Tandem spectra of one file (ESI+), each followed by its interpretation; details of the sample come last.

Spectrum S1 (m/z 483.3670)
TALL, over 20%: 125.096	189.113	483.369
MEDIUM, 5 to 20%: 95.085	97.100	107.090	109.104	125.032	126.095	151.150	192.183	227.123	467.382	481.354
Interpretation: Ion formula probably C28H51O6+. Possibly formed in the source. RT 7.7 min.

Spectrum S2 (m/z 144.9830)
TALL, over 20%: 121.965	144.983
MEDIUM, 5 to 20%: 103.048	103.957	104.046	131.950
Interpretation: Ion formula probably C5H2N2NaS+. Much of the strong signal is not assigned to this ion. RT 9.3 min.

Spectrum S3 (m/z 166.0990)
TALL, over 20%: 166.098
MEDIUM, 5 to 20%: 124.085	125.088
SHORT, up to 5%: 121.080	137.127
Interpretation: Ion formula probably C6H17NO2P+. A better scan would help confirm this. RT 8.1 min.

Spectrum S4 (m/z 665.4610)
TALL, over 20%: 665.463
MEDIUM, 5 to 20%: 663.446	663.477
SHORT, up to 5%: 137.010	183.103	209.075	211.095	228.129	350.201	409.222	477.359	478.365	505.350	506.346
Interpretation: The ion is C36H66NaO9+. This ion alone may not settle the call. RT 8.1 min.

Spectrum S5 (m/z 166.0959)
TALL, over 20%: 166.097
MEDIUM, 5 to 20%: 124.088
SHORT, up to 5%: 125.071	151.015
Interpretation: Likely formula C8H11N3O ([M+H]+, ion C8H12N3O+). RT 9.4 min.

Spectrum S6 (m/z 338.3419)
TALL, over 20%: 338.341 [C22H44NO+ (precursor)]
MEDIUM, 5 to 20%: 303.304 [C22H39+ (H2O + NH3 lost)]	321.314 [C22H41O+ (NH3 lost)]
SHORT, up to 5%: 95.084	97.102 [C7H13+]	100.076 [C5H10NO+]	114.093	128.107 [C7H14NO+]	163.146	170.154 [C10H20NO+]	212.194	240.233 [C15H30NO+ (C7H14 lost)]	304.316	322.318
Interpretation: Likely the lipid FA 22:1 amide (C22H43NO, [M+H]+). Confidence 0.75. RT 8.3 min.

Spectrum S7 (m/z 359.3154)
TALL, over 20%: 267.269 [C18H35O+ (C3H8O3 lost)]	341.305 [C21H41O3+ (H2O lost)]
MEDIUM, 5 to 20%: 123.122	125.134	151.152	179.180 [C13H23+]	197.117	213.028	227.138	268.270	272.068	298.086	342.318	357.238
Interpretation: A weak lead: MG 18:0, C21H42O4, [M+H]+. Confidence 0.53. RT 7.7 min.

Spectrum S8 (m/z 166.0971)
TALL, over 20%: 166.097 [C8H12N3O+ (precursor)]
MEDIUM, 5 to 20%: 124.088 [C6H10N3+ (C2H2O lost)]
SHORT, up to 5%: 83.059 [C4H7N2+ (C4H5NO lost)]	108.998	125.081	148.093	149.070 [C8H9N2O+ (NH3 lost)]	149.089
Interpretation: Likely formula C8H11N3O ([M+H]+, ion C8H12N3O+). A better scan would help confirm this. Confidence 0.74. RT 9.5 min.
Ranked candidates for C8H11N3O [M+H]+: N-(2,5-dimethylpyrimidin-4-yl)acetamide, CC(=O)Nc1nc(C)ncc1C (in silico) 6%; CC(=O)Nc1cnc(C)nc1C (in silico) 5%; something else 89%

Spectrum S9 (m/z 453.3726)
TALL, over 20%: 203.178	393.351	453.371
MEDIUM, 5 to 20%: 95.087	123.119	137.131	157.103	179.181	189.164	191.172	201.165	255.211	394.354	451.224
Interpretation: The ion is C31H49O2+. RT 8.8 min.

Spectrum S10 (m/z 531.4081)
TALL, over 20%: 105.001 [C3H5O2S+]	273.190 [C15H29O2S+]	345.205	531.405 [C30H59O5S+ (precursor)]
MEDIUM, 5 to 20%: 98.107	111.117 [C8H15+]	274.196	291.200 [C15H31O3S+]	292.205	346.224	529.207
SHORT, up to 5%: 85.102 [C6H13+]	233.174 [C12H25O4+]	285.185
Interpretation: Likely CCCCCCCCCCCCOC(=O)CCSCCC(=O)OCCCCCCC(O)CCCCC or a close isomer (C30H58O5S, [M+H]+). Class: Carboxylic acids and derivatives. Confidence 0.82. RT 8.9 min.
Ranked candidates for C30H58O5S [M+H]+: Didodecyl 3,3'-sulphinylbispropionate, CCCCCCCCCCCCOC(=O)CC[S+]([O-])CCC(=O)OCCCCCCCCCCCC 30%; CCCCCCCCCCCCOC(=O)CCSCCC(=O)OCCCCCCC(O)CCCCC 12%; CCCCCCCCCCCCOC(=O)CCSCC(O)C(=O)OCCCCCCCCCCCC 4%; something else 54%

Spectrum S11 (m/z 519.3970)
TALL, over 20%: 263.163	264.165	519.400 [C30H56NaO5+ (precursor)]
MEDIUM, 5 to 20%: 165.114	181.084 [C8H14NaO3+]	187.148 [C14H19+]	190.906	252.876	265.174	271.113	306.166	355.194	419.257	486.254
Interpretation: Likely formula C30H56O5 ([M+Na]+, ion C30H56NaO5+). A better scan would help confirm this. Confidence 0.80. RT 9.0 min.

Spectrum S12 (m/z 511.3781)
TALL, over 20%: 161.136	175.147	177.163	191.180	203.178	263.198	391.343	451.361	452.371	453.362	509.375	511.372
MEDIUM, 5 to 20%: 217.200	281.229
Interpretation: Ion formula probably C33H51O4+. RT 7.9 min.

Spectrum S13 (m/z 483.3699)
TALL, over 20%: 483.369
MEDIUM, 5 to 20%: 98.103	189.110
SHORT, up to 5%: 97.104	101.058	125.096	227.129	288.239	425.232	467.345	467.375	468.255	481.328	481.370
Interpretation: Ion formula probably C28H51O6+. Possibly formed in the source. RT 7.7 min.

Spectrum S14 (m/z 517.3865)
TALL, over 20%: 233.113 [C12H18NaO3+]	517.383 [C30H54NaO5+ (precursor)]
MEDIUM, 5 to 20%: 138.056	160.128	181.083 [C8H14NaO3+]	185.092	234.122	235.117	247.115	291.164	371.230	499.349
SHORT, up to 5%: 263.159	308.851
Interpretation: Likely formula C30H54O5 ([M+Na]+, ion C30H54NaO5+). A better scan would help confirm this. Confidence 0.82. RT 8.6 min.

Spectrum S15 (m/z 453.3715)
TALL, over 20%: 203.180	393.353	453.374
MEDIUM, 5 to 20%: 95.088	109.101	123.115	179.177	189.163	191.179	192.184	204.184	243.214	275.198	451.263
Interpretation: The ion is C31H49O2+. RT 8.8 min.

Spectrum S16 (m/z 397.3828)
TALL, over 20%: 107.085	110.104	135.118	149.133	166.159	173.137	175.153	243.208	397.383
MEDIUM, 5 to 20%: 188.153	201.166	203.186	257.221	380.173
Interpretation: The ion is C29H49+. A better scan would help confirm this. Much of the strong signal is not assigned to this ion. RT 8.2 min.

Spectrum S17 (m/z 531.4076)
TALL, over 20%: 105.000 [C3H5O2S+]	273.187	291.199 [C15H31O3S+]	531.405
MEDIUM, 5 to 20%: 97.103	106.004	111.119	123.012	169.201	345.212	346.205
SHORT, up to 5%: 85.102 [C6H13+]	113.134	185.190 [C12H25O+]
Interpretation: Likely CCCCCCCCCCCCOC(=O)CCSCCC(=O)OCCCCCCC(O)CCCCC or a close isomer (C30H58O5S, [M+H]+). Class: Carboxylic acids and derivatives. Confidence 0.75. RT 8.9 min.
Ranked candidates for C30H58O5S [M+H]+: CCCCCCCCCCCCOC(=O)CCSCCC(=O)OCCCCCCC(O)CCCCC 43%; Didodecyl 3,3'-sulphinylbispropionate, CCCCCCCCCCCCOC(=O)CC[S+]([O-])CCC(=O)OCCCCCCCCCCCC 21%; CCCCCCCCCCCCOC(=O)CCSCC(O)C(=O)OCCCCCCCCCCCC 8%; something else 28%

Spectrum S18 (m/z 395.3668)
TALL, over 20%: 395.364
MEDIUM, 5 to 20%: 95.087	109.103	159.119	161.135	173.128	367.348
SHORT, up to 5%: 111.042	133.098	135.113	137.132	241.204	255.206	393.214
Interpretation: Ion formula probably C29H47+. RT 8.3 min.

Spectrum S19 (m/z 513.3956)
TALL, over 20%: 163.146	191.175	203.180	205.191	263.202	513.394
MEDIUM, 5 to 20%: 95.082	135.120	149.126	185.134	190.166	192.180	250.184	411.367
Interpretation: Ion formula probably C33H53O4+. RT 8.8 min.

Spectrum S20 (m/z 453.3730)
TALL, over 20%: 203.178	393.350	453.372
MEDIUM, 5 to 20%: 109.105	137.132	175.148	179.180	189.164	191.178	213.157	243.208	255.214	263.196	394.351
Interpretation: The ion is C31H49O2+. RT 8.8 min.

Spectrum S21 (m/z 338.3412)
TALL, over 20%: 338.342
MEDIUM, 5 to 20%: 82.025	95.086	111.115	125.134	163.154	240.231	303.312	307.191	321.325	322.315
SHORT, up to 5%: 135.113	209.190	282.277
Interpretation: Ion formula probably C22H44NO+. RT 8.3 min.

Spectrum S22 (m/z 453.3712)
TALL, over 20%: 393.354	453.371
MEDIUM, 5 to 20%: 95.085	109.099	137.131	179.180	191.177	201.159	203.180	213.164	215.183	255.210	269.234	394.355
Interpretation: The ion is C31H49O2+. A better scan would help confirm this. RT 8.8 min.

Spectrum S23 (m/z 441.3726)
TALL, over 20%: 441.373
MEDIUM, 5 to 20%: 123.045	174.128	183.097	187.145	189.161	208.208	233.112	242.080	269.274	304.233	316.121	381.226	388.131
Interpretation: Ion formula probably C30H49O2+. A better scan would help confirm this. RT 8.0 min.

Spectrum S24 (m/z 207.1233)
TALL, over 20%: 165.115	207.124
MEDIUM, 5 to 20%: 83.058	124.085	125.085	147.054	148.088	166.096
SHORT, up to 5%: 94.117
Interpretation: The ion is C10H15N4O+. RT 9.0 min.

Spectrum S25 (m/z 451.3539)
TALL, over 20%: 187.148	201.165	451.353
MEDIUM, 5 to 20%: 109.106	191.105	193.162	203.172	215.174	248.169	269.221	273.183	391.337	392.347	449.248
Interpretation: The ion is C31H47O2+. A better scan would help confirm this. RT 7.9 min.

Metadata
Sample origin: Homo sapiens
Acquired on: maXis
Preparation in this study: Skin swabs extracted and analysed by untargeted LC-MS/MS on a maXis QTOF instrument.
Clinical group: healthy
Material: skin swab
Data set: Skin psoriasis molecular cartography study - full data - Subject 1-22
